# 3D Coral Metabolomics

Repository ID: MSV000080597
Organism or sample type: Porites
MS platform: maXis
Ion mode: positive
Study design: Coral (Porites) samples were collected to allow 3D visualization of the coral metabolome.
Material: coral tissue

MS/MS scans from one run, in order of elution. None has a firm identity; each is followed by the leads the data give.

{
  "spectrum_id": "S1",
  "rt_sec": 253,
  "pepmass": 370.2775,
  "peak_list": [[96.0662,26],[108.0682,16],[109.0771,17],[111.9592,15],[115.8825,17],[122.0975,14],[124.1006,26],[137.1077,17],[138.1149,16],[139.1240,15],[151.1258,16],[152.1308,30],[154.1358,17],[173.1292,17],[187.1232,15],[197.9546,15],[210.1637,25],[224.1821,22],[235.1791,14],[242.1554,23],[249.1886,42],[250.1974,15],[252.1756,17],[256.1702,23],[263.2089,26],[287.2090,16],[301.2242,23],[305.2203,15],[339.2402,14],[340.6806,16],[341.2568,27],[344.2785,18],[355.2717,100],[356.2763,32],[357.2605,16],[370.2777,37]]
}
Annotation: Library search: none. Formula: undetermined. Fragments with one fitting formula: 139.1240 C8H15N2+, 137.1077 C8H13N2+, 122.0975 C8H12N+, 109.0771 C6H9N2+.

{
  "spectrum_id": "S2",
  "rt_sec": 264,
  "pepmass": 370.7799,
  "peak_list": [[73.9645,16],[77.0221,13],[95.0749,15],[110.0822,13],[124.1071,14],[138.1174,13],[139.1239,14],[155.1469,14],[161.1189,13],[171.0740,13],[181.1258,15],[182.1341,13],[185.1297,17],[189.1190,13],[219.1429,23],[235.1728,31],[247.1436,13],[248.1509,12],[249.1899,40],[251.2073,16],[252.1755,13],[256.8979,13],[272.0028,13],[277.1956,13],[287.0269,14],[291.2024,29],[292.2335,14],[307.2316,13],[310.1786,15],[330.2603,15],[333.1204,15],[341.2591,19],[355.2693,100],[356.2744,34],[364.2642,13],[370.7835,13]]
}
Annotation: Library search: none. Formula: undetermined. Fragments with one fitting formula: 139.1239 C8H15N2+, 77.0221 C2H5O3+.

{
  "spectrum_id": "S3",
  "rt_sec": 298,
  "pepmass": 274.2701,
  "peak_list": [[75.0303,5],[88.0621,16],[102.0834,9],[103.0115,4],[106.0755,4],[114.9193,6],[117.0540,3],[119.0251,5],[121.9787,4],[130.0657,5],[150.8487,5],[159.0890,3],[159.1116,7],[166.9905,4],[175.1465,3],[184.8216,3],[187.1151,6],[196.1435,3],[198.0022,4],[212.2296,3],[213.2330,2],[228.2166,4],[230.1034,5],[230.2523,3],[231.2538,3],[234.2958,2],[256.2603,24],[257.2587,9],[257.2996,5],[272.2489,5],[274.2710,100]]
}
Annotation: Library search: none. Formula: undetermined. Mass differences fit H2O to 256.2603.

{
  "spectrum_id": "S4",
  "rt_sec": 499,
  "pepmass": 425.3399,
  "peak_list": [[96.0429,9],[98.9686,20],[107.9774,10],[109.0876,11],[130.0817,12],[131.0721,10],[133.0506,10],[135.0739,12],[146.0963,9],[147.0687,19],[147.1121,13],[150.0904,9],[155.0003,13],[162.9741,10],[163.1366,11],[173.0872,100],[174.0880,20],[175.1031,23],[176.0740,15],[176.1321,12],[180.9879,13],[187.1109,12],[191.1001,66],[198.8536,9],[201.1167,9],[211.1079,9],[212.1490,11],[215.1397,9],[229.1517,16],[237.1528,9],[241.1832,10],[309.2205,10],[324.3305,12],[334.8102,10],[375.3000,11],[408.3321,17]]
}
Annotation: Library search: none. Formula: undetermined. Fragments with one fitting formula: 147.1121 C6H15N2O2+, 146.0963 C10H12N+.

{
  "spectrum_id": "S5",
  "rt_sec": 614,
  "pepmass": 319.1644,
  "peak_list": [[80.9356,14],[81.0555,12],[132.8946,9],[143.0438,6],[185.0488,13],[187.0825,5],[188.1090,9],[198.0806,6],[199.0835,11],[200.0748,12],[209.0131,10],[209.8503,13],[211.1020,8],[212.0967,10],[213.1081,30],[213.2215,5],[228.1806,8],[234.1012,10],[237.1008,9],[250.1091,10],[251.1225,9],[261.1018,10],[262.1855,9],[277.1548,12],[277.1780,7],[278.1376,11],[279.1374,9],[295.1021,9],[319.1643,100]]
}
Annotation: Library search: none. Formula: undetermined. Mass differences fit C2H2O to 277.1548. Fragments with one fitting formula: 143.0438 C5H7N2O3+.
